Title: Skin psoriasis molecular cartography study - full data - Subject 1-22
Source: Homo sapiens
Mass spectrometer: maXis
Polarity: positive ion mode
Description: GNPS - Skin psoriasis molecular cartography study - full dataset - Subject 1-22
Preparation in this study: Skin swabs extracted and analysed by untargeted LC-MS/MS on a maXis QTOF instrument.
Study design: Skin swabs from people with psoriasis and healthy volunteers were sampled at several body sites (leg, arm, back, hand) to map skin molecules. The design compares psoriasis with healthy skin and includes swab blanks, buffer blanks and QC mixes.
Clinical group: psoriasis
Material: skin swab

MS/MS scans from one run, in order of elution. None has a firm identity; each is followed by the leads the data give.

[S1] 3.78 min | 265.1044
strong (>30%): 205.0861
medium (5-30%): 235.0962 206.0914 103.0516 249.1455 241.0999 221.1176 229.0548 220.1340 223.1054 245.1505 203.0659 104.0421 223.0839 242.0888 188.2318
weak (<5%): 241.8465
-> Best ion formula, uncertain: C12H18NaO5+.

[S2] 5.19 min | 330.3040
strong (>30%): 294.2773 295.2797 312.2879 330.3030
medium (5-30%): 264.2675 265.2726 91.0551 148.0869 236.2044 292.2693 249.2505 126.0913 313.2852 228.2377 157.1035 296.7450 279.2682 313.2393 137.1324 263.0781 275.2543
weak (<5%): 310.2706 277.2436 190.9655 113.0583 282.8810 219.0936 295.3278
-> Small ions: 91.0551 C7H7+. No formula scored well. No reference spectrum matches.

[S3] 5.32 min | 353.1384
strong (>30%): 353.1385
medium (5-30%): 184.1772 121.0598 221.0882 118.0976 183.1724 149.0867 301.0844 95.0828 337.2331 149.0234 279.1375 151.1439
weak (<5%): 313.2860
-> Neutral losses: C2H2O3 to 279.1375. Small ions: 118.0976 C4H12N3O+. No formula scored well. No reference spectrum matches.

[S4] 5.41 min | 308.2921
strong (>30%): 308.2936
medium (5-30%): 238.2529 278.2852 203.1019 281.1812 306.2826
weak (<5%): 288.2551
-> Best ion formula, uncertain: C20H38NO+. Possibly formed in the source.

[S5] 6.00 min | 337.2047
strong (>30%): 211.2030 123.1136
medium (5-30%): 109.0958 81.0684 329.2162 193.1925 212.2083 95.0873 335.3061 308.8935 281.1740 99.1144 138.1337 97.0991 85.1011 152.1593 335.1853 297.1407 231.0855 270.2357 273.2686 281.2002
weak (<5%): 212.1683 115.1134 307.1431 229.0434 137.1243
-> Ion formula C16H33O5S+; adduct and structure open. This scan alone may not settle the call. Some main peaks are unassigned, so the spectrum may be mixed.

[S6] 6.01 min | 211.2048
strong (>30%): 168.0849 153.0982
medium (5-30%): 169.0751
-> Best ion formula, uncertain: C14H27O+. Some main peaks are unassigned, so the spectrum may be mixed.

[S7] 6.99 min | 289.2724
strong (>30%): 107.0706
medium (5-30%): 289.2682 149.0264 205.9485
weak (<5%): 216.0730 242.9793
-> Likely formula C17H36O3 ([M+H]+, ion C17H37O3+). Estimated probability 0.72.
Assigned peaks: 107.0706: C4H11O3+

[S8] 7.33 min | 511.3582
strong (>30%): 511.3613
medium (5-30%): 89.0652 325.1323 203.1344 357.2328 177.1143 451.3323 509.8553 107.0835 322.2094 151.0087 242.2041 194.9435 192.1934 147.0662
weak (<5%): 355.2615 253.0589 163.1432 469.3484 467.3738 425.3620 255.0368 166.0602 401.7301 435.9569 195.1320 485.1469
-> Neutral losses: C2H2O to 469.3484. Small ions: 163.1432 C7H19N2O2+. No formula scored well. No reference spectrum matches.
